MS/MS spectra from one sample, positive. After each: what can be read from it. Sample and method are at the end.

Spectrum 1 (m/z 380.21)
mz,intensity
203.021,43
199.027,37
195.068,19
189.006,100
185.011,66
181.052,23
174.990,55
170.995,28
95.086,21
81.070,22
Reads as metal adduct ion. (p = 0.54). RT = 7.8 min

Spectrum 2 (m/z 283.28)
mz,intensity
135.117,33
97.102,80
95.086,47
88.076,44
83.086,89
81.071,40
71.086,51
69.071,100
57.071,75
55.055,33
Low-mass fragments fit 83.086 C6H11+, 81.071 C6H9+. RT = 7.8 min

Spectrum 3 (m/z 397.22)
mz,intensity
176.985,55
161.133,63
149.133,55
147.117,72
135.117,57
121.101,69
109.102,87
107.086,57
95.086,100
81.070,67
Low-mass fragments fit 161.133 C12H17+, 149.133 C11H17+, 147.117 C11H15+, 109.102 C8H13+, 107.086 C8H11+, 95.086 C7H11+, 81.070 C6H9+. RT = 7.8 min

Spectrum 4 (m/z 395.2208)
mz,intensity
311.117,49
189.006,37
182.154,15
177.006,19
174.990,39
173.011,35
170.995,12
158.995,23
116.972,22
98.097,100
Low-mass fragments fit 98.097 C6H12N+. RT = 7.7 min

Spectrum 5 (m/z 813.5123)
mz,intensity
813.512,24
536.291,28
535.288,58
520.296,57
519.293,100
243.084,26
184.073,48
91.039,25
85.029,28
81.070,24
Low-mass fragments fit 91.039 C3H7O3+, 85.029 C4H5O2+, 81.070 C6H9+. RT = 7.9 min

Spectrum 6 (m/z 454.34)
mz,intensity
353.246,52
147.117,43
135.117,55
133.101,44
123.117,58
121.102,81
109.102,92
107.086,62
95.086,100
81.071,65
Composition C30H45O3+; not identified further. The selected precursor is its M+1 isotope peak. (p = 0.93). RT = 7.8 min

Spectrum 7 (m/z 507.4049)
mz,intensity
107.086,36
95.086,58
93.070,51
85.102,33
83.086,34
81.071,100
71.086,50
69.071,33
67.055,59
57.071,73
Low-mass fragments fit 107.086 C8H11+, 95.086 C7H11+, 93.070 C7H9+, 85.102 C6H13+, 83.086 C6H11+, 81.071 C6H9+. RT = 7.8 min

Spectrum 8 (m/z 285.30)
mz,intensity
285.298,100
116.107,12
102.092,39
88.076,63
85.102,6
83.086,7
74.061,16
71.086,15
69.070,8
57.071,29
Low-mass fragments fit 85.102 C6H13+, 83.086 C6H11+, 74.061 C3H8NO+, 71.086 C5H11+, 69.070 C5H9+, 57.071 C4H9+. RT = 7.8 min

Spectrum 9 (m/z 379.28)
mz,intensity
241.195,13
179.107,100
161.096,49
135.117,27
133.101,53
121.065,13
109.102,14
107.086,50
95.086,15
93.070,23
Low-mass fragments fit 121.065 C8H9O+, 109.102 C8H13+, 107.086 C8H11+, 95.086 C7H11+, 93.070 C7H9+. RT = 7.7 min

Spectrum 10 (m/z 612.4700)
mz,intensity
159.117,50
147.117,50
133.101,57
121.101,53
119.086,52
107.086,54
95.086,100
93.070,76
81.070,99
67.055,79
Composition C39H63O5+; not identified further. The selected precursor is its M+1 isotope peak. (p = 0.97). RT = 7.9 min

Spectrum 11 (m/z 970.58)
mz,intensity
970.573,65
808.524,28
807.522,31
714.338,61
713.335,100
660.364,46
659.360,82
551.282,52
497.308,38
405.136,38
Unassigned. RT = 7.8 min

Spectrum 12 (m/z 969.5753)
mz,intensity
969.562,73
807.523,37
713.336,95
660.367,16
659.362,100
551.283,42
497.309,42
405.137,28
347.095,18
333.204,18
Unknown. RT = 7.8 min

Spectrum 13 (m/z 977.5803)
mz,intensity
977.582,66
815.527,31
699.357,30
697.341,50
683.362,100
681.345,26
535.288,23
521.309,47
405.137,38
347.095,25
Unknown. RT = 7.8 min

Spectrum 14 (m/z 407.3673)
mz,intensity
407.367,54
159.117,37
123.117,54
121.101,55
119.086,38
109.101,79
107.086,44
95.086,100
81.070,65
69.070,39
Low-mass fragments fit 159.117 C12H15+, 123.117 C9H15+, 119.086 C9H11+, 109.101 C8H13+, 107.086 C8H11+, 95.086 C7H11+, 81.070 C6H9+, 69.070 C5H9+. RT = 7.7 min

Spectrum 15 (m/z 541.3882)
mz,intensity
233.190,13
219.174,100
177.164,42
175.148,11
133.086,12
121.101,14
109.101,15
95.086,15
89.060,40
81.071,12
Low-mass fragments fit 109.101 C8H13+, 95.086 C7H11+, 89.060 C4H9O2+, 81.071 C6H9+. RT = 7.8 min

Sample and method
Organism or sample type: Euphorbiaceae
Mass spectrometer: Q-Exactive Plus
Preparation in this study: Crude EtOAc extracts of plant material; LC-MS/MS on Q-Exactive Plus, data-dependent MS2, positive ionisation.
Extract: ethyl acetate
Method: Q-Exactive Plus, ddMS2, positive mode
Material: plant crude extract
Setting: New Caledonia
Dataset: New Caledonian Euphorbiaceae part2
